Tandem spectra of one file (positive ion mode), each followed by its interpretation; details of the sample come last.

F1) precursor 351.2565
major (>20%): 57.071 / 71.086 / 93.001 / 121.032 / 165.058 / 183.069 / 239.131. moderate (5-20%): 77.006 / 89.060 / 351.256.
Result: Low-mass fragments fit 89.060 C4H9O2+, 71.086 C5H11+. No formula scored well. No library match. Observed at 601 s.

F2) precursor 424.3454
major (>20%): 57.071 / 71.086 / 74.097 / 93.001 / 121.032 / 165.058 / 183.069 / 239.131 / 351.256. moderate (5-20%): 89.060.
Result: Low-mass fragments fit 89.060 C4H9O2+, 74.097 C4H12N+, 71.086 C5H11+. No formula scored well. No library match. Observed at 601 s.

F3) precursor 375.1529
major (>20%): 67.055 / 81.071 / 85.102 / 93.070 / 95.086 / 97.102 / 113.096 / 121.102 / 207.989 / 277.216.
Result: Low-mass fragments fit 121.102 C9H13+, 113.096 C7H13O+, 97.102 C7H13+, 95.086 C7H11+, 93.070 C7H9+, 85.102 C6H13+, 81.071 C6H9+, 67.055 C5H7+. Candidate ion formulas, none certain: C23H23N2OS+ (80% of fragment height); C17H24N2NaO6+ (86% of fragment height). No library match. Observed at 601 s.

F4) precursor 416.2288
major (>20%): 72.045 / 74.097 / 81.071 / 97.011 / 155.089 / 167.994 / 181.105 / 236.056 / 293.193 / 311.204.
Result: Ion formula probably C21H38NO3S2+. Another ion of the same compound would help confirm this. Observed at 602 s.
Assigned peaks: 72.045 C3H6NO+; 74.097 C4H12N+; 81.071 C6H9+; 97.011 C5H5S+; 155.089 C9H15S+; 167.994 C7H6NS2+; 181.105 C11H17S+; 311.204 C18H31O2S+

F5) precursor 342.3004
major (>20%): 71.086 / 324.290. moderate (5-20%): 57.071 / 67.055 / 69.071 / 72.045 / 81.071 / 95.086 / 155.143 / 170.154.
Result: Ion formula C20H40NO3+; adduct and structure open. Observed at 602 s.
Assigned peaks: 57.071 C4H9+; 67.055 C5H7+; 69.071 C5H9+; 71.086 C5H11+; 72.045 C3H6NO+; 81.071 C6H9+; 95.086 C7H11+; 155.143 C10H19O+; 170.154 C10H20NO+

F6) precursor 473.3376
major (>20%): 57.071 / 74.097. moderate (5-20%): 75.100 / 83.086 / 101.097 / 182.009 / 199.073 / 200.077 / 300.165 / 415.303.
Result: Low-mass fragments fit 101.097 C6H13O+, 83.086 C6H11+, 74.097 C4H12N+, 57.071 C4H9+. No formula scored well. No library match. Observed at 603 s.

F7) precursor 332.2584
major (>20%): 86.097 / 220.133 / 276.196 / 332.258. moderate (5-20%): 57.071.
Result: Ion C21H34NO2+, likely [M+H]+ of C21H33NO2; structure open. Observed at 603 s.
Candidates for C21H33NO2 [M+H]+, with the chance of each: CC(C)(C)c1cc(CC(=O)N2CCCCC2)cc(C(C)(C)C)c1O (in silico) (0.10); CCC1COC(CCc2cc(C(C)(C)C)c(O)c(C(C)(C)C)c2)=N1 (0.04); CC(C)(C)c1cc(CC(=O)NC2CCCC2)cc(C(C)(C)C)c1O (in silico) (0.03); not listed (0.83)
Assigned peaks: 57.071 C4H9+; 86.097 C5H12N+; 220.133 C13H18NO2+; 276.196 C17H26NO2+ (C4H8 lost); 332.258 C21H34NO2+ precursor

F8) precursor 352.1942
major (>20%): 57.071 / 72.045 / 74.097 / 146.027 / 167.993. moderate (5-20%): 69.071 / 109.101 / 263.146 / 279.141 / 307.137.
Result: Ion C19H30NO3S+, likely [M+H]+ of C19H29NO3S; structure open. Observed at 604 s.
Assigned peaks: 57.071 C4H9+; 69.071 C5H9+; 72.045 C3H6NO+; 74.097 C4H12N+; 109.101 C8H13+; 146.027 C5H8NO2S+; 279.141 C16H23O2S+ (C3H7NO lost); 307.137 C17H23O3S+ (C2H7N lost)

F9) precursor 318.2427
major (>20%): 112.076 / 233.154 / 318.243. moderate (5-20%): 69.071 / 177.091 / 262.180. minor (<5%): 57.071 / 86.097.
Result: Tentatively (3,5-ditert-butyl-4-hydroxyphenyl)-piperidin-1-ylmethanone, CC(C)(C)c1cc(C(=O)N2CCCCC2)cc(C(C)(C)C)c1O (C20H31NO2, [M+H]+). Likely class: Piperidines. Observed at 605 s.
Candidates for C20H31NO2 [M+H]+, with the chance of each: (3,5-ditert-butyl-4-hydroxyphenyl)-piperidin-1-ylmethanone, CC(C)(C)c1cc(C(=O)N2CCCCC2)cc(C(C)(C)C)c1O (0.55); not listed (0.45)
Assigned peaks: 57.071 C4H9+; 69.071 C5H9+; 86.097 C5H12N+; 112.076 C6H10NO+; 177.091 C11H13O2+; 233.154 C15H21O2+ (C5H11N lost); 262.180 C16H24NO2+ (C4H8 lost); 318.243 C20H32NO2+ precursor

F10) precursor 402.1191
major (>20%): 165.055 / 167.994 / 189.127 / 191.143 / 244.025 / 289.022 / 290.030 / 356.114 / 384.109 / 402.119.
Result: Mass differences fit H2O to 384.109, CH2O2 to 356.114. Candidate ion formulas, none certain: C20H20NO8+ (86% of fragment height). The first would be C20H19NO8 as [M+H]+. Under C20H20NO8+: main product ions: 384.109 C20H18NO7+, 356.114 C19H18NO6+, 290.030 C13H8NO7+, 165.055 C9H9O3+. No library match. Observed at 605 s.

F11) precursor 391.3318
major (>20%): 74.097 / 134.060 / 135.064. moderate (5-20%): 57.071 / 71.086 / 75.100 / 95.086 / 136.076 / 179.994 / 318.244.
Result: Low-mass fragments fit 136.076 C8H10NO+, 134.060 C8H8NO+, 95.086 C7H11+, 74.097 C4H12N+, 71.086 C5H11+. No formula scored well. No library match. Observed at 605 s.

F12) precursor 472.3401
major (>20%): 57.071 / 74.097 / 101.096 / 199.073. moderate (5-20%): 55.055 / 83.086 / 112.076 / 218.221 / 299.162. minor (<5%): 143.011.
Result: Low-mass fragments fit 112.076 C6H10NO+, 101.096 C6H13O+, 83.086 C6H11+, 74.097 C4H12N+. No formula scored well. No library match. Observed at 605 s.

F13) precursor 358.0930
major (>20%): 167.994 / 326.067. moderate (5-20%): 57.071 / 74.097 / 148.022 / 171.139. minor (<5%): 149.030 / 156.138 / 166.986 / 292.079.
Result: Mass differences fit CH4O to 326.067. Candidate ion formulas, none certain: C19H20NO2S2+ (82% of fragment height); C18H16NO7+ (61% of fragment height). The first would be C19H19NO2S2 as [M+H]+. Under C19H20NO2S2+: assigned ions: 326.067 C18H16NOS2+, 167.994 C7H6NS2+, 148.022 C8H6NS+, 74.097 C4H12N+, 57.071 C4H9+. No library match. Observed at 606 s.

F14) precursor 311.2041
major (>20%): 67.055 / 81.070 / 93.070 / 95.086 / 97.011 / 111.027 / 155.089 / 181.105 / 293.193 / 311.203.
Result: Ion formula probably C18H31O2S+. Observed at 607 s.
Assigned peaks: 67.055 C5H7+; 81.070 C6H9+; 93.070 C7H9+; 95.086 C7H11+; 97.011 C5H5S+; 111.027 C6H7S+; 155.089 C9H15S+; 181.105 C11H17S+; 311.203 C18H31O2S+ precursor

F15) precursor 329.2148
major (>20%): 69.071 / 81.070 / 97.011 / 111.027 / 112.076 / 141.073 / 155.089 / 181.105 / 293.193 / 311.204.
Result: Ion formula probably C18H33O3S+. Observed at 607 s.
Assigned peaks: 69.071 C5H9+; 81.070 C6H9+; 97.011 C5H5S+; 111.027 C6H7S+; 141.073 C8H13S+; 155.089 C9H15S+; 181.105 C11H17S+; 293.193 C18H29OS+ (2 H2O lost)

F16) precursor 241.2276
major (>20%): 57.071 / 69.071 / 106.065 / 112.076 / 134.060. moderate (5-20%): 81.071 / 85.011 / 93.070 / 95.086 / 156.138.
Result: Ion formula probably C14H29N2O+. This spectrum alone may not be enough to confirm it. Observed at 607 s.
Candidates for C14H28N2O [M+H]+, with the chance of each: 4-undecylimidazolidin-2-one, CCCCCCCCCCCC1CNC(=O)N1 (0.05); 5,5-dipentyl-1,3-diazinan-2-one, CCCCCC1(CCCCC)CNC(=O)NC1 (0.05); 4,5,6-tri(propan-2-yl)-1,3-diazepan-2-one, CC(C)C1CNC(=O)NC(C(C)C)C1C(C)C (0.03); not listed (0.87)
Assigned peaks: 57.071 C4H9+; 69.071 C5H9+; 81.071 C6H9+; 93.070 C7H9+; 95.086 C7H11+; 106.065 C7H8N+; 112.076 C6H10NO+; 156.138 C9H18NO+ (C5H11N lost)

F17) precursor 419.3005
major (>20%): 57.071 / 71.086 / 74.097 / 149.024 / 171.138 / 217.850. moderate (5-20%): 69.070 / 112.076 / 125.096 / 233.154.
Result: Ion formula probably C22H43O7+. Likely class: Fatty Acyls. Observed at 610 s.
Assigned peaks: 57.071 C4H9+; 69.070 C5H9+; 71.086 C5H11+; 125.096 C8H13O+; 149.024 C8H5O3+; 171.138 C10H19O2+

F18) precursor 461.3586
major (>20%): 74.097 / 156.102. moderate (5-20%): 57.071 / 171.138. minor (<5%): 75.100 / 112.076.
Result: Ion formula probably C24H49N2O6+. Another ion of the same compound would help confirm this. Observed at 610 s.
Assigned peaks: 57.071 C4H9+; 74.097 C4H12N+; 156.102 C8H14NO2+; 171.138 C10H19O2+

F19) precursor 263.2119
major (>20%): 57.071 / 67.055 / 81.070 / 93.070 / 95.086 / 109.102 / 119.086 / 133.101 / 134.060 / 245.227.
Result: Ion formula probably C16H27N2O+. A better scan would help confirm this. Observed at 610 s.
Assigned peaks: 57.071 C4H9+; 67.055 C5H7+; 81.070 C6H9+; 93.070 C7H9+; 95.086 C7H11+; 109.102 C8H13+; 119.086 C9H11+; 133.101 C10H13+; 134.060 C8H8NO+

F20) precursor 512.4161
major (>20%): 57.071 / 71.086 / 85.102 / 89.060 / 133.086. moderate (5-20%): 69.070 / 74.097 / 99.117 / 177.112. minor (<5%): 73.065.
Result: Tentatively Dodecylheptaglycol, CCCCCCCCCCCCOCCOCCOCCOCCOCCOCCOCCO or a related isomer (C26H54O8, [M+NH4]+). Likely class: Organooxygen compounds. Observed at 610 s.
Candidates for C26H54O8 [M+NH4]+, with the chance of each: Dodecylheptaglycol, CCCCCCCCCCCCOCCOCCOCCOCCOCCOCCOCCO (0.54); not listed (0.46)
Assigned peaks: 57.071 C4H9+; 69.070 C5H9+; 71.086 C5H11+; 73.065 C4H9O+; 85.102 C6H13+; 89.060 C4H9O2+; 99.117 C7H15+; 133.086 C6H13O3+; 177.112 C8H17O4+

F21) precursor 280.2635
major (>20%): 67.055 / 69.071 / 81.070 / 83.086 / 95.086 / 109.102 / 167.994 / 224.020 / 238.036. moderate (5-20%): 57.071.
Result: Ion formula probably C18H34NO+. Observed at 611 s.
Assigned peaks: 57.071 C4H9+; 67.055 C5H7+; 69.071 C5H9+; 81.070 C6H9+; 83.086 C6H11+; 95.086 C7H11+; 109.102 C8H13+

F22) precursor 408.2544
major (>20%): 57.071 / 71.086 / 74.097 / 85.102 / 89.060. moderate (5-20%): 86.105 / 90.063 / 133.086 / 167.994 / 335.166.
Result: Low-mass fragments fit 133.086 C6H13O3+, 89.060 C4H9O2+, 85.102 C6H13+, 74.097 C4H12N+, 71.086 C5H11+, 57.071 C4H9+. No formula scored well. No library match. Observed at 611 s.

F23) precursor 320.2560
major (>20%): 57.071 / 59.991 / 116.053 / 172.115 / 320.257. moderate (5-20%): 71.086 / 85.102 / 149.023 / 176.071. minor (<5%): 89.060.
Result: Ion formula C18H35NNaO2+; adduct and structure open. Another ion of the same compound would help confirm this. Much of the strong signal is not assigned to this ion. Observed at 611 s.

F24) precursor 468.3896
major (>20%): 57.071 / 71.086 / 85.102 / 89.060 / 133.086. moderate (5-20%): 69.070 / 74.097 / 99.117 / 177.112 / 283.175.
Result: Tentatively Hexaethylene glycol monododecyl ether, CCCCCCCCCCCCOCCOCCOCCOCCOCCOCCO or a related isomer (C24H50O7, [M+NH4]+). Likely class: Organooxygen compounds. Observed at 613 s.
Candidates for C24H50O7 [M+NH4]+, with the chance of each: Hexaethylene glycol monododecyl ether, CCCCCCCCCCCCOCCOCCOCCOCCOCCOCCO (0.57); not listed (0.43)
Assigned peaks: 57.071 C4H9+; 69.070 C5H9+; 71.086 C5H11+; 85.102 C6H13+; 99.117 C7H15+; 283.175 C12H27O7+

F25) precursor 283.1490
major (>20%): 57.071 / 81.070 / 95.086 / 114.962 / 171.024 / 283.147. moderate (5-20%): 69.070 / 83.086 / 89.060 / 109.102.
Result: Ion C12H28O3PS+, likely [M+H]+ of C12H27O3PS; structure open. Observed at 613 s.
Assigned peaks: 57.071 C4H9+; 69.070 C5H9+; 81.070 C6H9+; 83.086 C6H11+; 95.086 C7H11+; 109.102 C8H13+; 114.962 H4O3PS+; 171.024 C4H12O3PS+; 283.147 C12H28O3PS+ precursor

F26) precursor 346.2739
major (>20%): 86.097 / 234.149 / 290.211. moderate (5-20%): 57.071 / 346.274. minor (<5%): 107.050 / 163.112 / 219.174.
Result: Ion C22H36NO2+, likely [M+H]+ of C22H35NO2; structure open. Observed at 613 s.
Candidates for C22H35NO2 [M+H]+, with the chance of each: CC(C)(C)c1cc(CCC(=O)N2CCCCC2)cc(C(C)(C)C)c1O (0.49); not listed (0.51)
Assigned peaks: 57.071 C4H9+; 86.097 C5H12N+; 163.112 C11H15O+; 234.149 C14H20NO2+; 346.274 C22H36NO2+ precursor

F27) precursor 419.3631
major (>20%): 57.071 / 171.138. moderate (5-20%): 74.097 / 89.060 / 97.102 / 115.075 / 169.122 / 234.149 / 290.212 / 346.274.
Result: Ion formula probably C26H47N2O2+. Observed at 614 s.
Assigned peaks: 57.071 C4H9+; 74.097 C4H12N+; 97.102 C7H13+; 115.075 C6H11O2+; 169.122 C10H17O2+; 171.138 C10H19O2+; 290.212 C18H28NO2+

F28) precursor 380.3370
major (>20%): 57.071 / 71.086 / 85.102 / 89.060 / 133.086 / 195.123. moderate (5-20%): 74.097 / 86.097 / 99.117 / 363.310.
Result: Likely 3,6,9,12-Tetraoxatetracosan-1-ol, CCCCCCCCCCCCOCCOCCOCCOCCO or a close isomer (C20H42O5, [M+NH4]+). Likely class: Organooxygen compounds. Observed at 615 s.
Candidates for C20H42O5 [M+NH4]+, with the chance of each: 3,6,9,12-Tetraoxatetracosan-1-ol, CCCCCCCCCCCCOCCOCCOCCOCCO (0.79); 2-[2-[2-[2-(5-methylundecoxy)ethoxy]ethoxy]ethoxy]ethanol, CCCCCCC(C)CCCCOCCOCCOCCOCCO (0.05); not listed (0.16)
Assigned peaks: 57.071 C4H9+; 71.086 C5H11+; 85.102 C6H13+; 99.117 C7H15+; 195.123 C8H19O5+

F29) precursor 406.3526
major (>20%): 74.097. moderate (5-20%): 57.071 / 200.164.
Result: Ion formula probably C22H48NO5+. Observed at 617 s.
Assigned peaks: 57.071 C4H9+; 74.097 C4H12N+; 200.164 C11H22NO2+

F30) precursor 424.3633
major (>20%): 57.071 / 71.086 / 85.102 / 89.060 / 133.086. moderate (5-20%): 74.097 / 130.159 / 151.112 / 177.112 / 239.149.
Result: Tentatively Laureth-5, CCCCCCCCCCCCOCCOCCOCCOCCOCCO or a related isomer (C22H46O6, [M+NH4]+). Likely class: Organooxygen compounds. Observed at 619 s.
Candidates for C22H46O6 [M+NH4]+, with the chance of each: Laureth-5, CCCCCCCCCCCCOCCOCCOCCOCCOCCO (0.67); CCCCCC(C)CCCCCOCCOCCOCCOCCOCCO (0.07); CCCCCCCCC(C)CCOCCOCCOCCOCCOCCO (0.06); CCCCCCC(C)CCCCOCCOCCOCCOCCOCCO (0.03); not listed (0.17)
Assigned peaks: 57.071 C4H9+; 71.086 C5H11+; 85.102 C6H13+; 151.112 C10H15O+; 239.149 C10H23O6+

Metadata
Instrument: Q Exactive HF
Preparation in this study: Culture supernatant extracted by solid phase extraction (PPL); untargeted LC-MS/MS on Q Exactive HF.
Run details: material: culture supernatant; extract: solid phase extraction (PPL)
Dataset: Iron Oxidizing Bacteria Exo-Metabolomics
